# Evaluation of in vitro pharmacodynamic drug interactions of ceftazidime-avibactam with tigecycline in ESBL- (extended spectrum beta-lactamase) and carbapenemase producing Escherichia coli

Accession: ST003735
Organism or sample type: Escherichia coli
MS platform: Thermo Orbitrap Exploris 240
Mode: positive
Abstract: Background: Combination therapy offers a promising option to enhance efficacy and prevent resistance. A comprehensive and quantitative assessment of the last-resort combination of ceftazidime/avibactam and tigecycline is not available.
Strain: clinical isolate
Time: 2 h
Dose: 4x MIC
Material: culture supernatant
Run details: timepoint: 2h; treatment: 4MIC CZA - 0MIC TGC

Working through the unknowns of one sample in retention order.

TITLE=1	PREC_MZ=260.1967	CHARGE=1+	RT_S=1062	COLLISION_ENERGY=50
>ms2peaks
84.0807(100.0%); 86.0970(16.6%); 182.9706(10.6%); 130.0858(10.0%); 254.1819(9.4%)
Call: Tentatively leucyllysine, CC(C)CC(N)C(=O)NC(CCCCN)C(=O)O or a related isomer (C12H25N3O3, [M+H]+). Class: Carboxylic acids and derivatives. Estimated probability 0.51.
Peaks: 84.0807 C5H10N+; 86.0970 C5H12N+; 130.0858 C6H12NO2+
Ranked candidates for C12H25N3O3 [M+H]+: H-Lys-Leu-OH, CC(C)CC(NC(=O)C(N)CCCCN)C(=O)O, p=0.29; leucyllysine, CC(C)CC(N)C(=O)NC(CCCCN)C(=O)O, p=0.05; something else, p=0.66

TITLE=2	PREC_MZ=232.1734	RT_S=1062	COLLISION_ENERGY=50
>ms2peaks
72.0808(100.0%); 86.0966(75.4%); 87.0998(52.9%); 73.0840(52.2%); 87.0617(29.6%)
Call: Tentatively ValylIsoleucine, CCC(C)C(NC(=O)C(N)C(C)C)C(=O)O or a related isomer (C11H22N2O3, [M+H]+). Class: Carboxylic acids and derivatives. The selected precursor is its M+1 isotope peak. Estimated probability 0.51.

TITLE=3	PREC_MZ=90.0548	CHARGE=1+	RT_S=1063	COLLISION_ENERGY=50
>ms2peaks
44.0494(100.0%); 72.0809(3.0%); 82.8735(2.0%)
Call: Likely formula C3H7NO2 ([M+H]+, ion C3H8NO2+). Estimated probability 0.77.
Peaks: 44.0494 C2H6N+
Ranked candidates for C3H7NO2 [M+H]+: Alanine, CC(N)C(=O)O, p=0.34; beta-Alanine, NCCC(=O)O, p=0.03; something else, p=0.63

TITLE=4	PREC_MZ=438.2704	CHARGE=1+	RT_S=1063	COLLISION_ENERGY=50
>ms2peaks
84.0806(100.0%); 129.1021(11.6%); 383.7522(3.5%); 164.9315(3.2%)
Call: Likely formula C21H35N5O5 ([M+H]+, ion C21H36N5O5+). Estimated probability 0.70.
Peaks: 84.0806 C5H10N+; 129.1021 C6H13N2O+
Ranked candidates for C21H35N5O5 [M+H]+: Lysyl-tyrosyl-lysine acetate, NCCCCC(N)C(=O)NC(Cc1ccc(O)cc1)C(=O)NC(CCCCN)C(=O)O, p=0.47; Lys-Lys-Tyr, NCCCCC(N)C(=O)NC(CCCCN)C(=O)NC(Cc1ccc(O)cc1)C(=O)O, p=0.06; something else, p=0.47

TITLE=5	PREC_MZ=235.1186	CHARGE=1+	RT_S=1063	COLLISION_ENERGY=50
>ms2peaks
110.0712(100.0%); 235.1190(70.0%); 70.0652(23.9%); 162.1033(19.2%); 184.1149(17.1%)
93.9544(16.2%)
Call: Likely Cyclo(his-pro), O=C1C(Cc2cnc[nH]2)N=C(O)C2CCCN12 (C11H14N4O2, [M+H]+). Class: Carboxylic acids and derivatives. Estimated probability 0.90.
Peaks: 70.0652 C4H8N+ pyrrolinium (proline/pyrrolidine immonium); 110.0712 C5H8N3+ histidine immonium; 162.1033 C9H12N3+; 235.1190 C11H15N4O2+ precursor
Ranked candidates for C11H14N4O2 [M+H]+: Cyclo(his-pro), O=C1C(Cc2cnc[nH]2)N=C(O)C2CCCN12, p=0.90; something else, p=0.10

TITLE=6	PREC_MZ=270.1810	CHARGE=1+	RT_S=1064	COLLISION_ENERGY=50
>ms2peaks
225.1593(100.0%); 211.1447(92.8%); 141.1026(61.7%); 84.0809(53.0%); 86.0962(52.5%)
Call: Ion formula probably C13H24N3O3+. This scan alone may not settle the call. Estimated probability 0.72.
Peaks: 84.0809 C5H10N+; 86.0962 C5H12N+; 141.1026 C7H13N2O+; 211.1447 C11H19N2O2+; 225.1593 C12H21N2O2+

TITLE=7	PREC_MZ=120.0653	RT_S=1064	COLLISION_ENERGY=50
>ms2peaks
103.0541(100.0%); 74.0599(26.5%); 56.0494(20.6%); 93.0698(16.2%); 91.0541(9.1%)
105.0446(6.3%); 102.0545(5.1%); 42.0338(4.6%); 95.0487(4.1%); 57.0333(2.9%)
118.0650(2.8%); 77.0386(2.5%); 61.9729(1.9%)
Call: The ion is C4H10NO3+.

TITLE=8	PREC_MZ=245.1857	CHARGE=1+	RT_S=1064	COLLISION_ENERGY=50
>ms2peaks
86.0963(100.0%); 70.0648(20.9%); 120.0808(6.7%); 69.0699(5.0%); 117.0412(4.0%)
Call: Tentatively H-Leu-Ile-OH, CCC(C)C(NC(=O)C(N)CC(C)C)C(=O)O or a related isomer (C12H24N2O3, [M+H]+). Class: Carboxylic acids and derivatives. Estimated probability 0.58.
Peaks: 69.0699 C5H9+; 70.0648 C4H8N+; 86.0963 C5H12N+; 120.0808 C8H10N+

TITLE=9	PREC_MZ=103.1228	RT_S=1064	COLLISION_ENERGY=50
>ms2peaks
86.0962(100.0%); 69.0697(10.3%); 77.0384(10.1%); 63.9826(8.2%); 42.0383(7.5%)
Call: Likely Cadaverine, NCCCCCN (C5H14N2, [M+H]+). Class: Organonitrogen compounds. Estimated probability 0.85.
Peaks: 86.0962 C5H12N+
Ranked candidates for C5H14N2 [M+H]+: Cadaverine, NCCCCCN, p=0.85; something else, p=0.15

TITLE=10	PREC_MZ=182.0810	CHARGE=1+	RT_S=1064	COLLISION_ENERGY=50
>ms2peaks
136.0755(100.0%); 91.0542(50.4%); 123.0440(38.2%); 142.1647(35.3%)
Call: Likely formula C9H11NO3 ([M+H]+, ion C9H12NO3+). Estimated probability 0.85.
Peaks: 91.0542 C7H7+; 123.0440 C7H7O2+; 136.0755 C8H10NO+
Ranked candidates for C9H11NO3 [M+H]+: 3-Hydroxyphenylalanine, NC(Cc1cccc(O)c1)C(=O)O, p=0.30; Tyrosine, NC(Cc1ccc(O)cc1)C(=O)O, p=0.04; something else, p=0.66

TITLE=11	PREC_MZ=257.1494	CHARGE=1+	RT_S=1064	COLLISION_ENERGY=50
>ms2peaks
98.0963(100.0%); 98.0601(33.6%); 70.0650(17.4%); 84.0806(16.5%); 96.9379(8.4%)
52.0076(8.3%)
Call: Likely formula C12H20N2O4 ([M+H]+, ion C12H21N2O4+). Class: Carboxylic acids and derivatives. Estimated probability 0.75.
Peaks: 70.0650 C4H8N+; 84.0806 C5H10N+; 98.0601 C5H8NO+; 98.0963 C6H12N+
Ranked candidates for C12H20N2O4 [M+H]+: CCC(C)C(NC(=O)CN1CCCC1=O)C(=O)O, p=0.10; CC(C)CC(NC(=O)C1CCCN1C=O)C(=O)O (in silico), p=0.06; CCC(C)C(NC(=O)C1CCCN1C=O)C(=O)O (in silico), p=0.05; CC(C)CC(NC(=O)CN1CCCC1=O)C(=O)O, p=0.03; something else, p=0.76

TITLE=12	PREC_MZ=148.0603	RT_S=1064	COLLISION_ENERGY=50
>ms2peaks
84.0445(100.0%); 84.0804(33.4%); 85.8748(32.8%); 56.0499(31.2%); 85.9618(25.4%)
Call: Tentatively glutamic acid, NC(CCC(=O)O)C(=O)O or a related isomer (C5H9NO4, [M+H]+). Class: Carboxylic acids and derivatives. Estimated probability 0.53. The spectrum may be mixed.
Peaks: 56.0499 C3H6N+; 84.0445 C4H6NO+
Ranked candidates for C5H9NO4 [M+H]+: glutamic acid, NC(CCC(=O)O)C(=O)O, p=0.49; 4-Hydroxyglutamate semialdehyde, NC(CC(O)C=O)C(=O)O, p=0.08; 2-amino-3-(3-hydroxyoxiran-2-yl)propanoic acid, NC(CC1OC1O)C(=O)O, p=0.04; something else, p=0.39

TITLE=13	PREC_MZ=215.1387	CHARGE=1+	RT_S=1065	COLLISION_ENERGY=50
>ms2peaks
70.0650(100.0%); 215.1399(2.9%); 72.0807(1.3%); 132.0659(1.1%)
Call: Likely H-Pro-Val-OH, CC(C)C(NC(=O)C1CCCN1)C(=O)O or a close isomer (C10H18N2O3, [M+H]+). Class: Carboxylic acids and derivatives. Estimated probability 0.78.
Peaks: 70.0650 C4H8N+; 215.1399 C10H19N2O3+ precursor
Ranked candidates for C10H18N2O3 [M+H]+: H-Pro-Val-OH, CC(C)C(NC(=O)C1CCCN1)C(=O)O, p=0.78; something else, p=0.22

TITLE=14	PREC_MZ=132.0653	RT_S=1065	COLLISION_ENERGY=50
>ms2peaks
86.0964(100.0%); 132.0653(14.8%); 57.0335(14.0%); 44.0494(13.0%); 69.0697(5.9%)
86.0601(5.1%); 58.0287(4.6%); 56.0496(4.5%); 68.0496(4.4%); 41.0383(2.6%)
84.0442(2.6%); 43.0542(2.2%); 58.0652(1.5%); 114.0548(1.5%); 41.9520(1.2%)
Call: The ion is C5H10NO3+. Some main peaks are unassigned, so the spectrum may be mixed. The spectrum may be mixed.

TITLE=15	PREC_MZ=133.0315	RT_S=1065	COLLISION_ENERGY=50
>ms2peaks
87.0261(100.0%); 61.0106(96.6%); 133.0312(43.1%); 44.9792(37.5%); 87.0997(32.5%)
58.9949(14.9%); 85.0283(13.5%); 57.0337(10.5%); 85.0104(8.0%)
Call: Likely formula C5H8O2S ([M+H]+, ion C5H9O2S+). Estimated probability 0.73. The spectrum may be mixed.
Peaks: 44.9792 CHS+; 57.0337 C3H5O+; 58.9949 C2H3S+; 61.0106 C2H5S+; 85.0104 C4H5S+; 85.0283 C4H5O2+; 87.0261 C4H7S+; 133.0312 C5H9O2S+ precursor
Ranked candidates for C5H8O2S [M+H]+: 3-methylsulfanyloxolan-2-one, CSC1CCOC1=O, p=0.19; something else, p=0.81
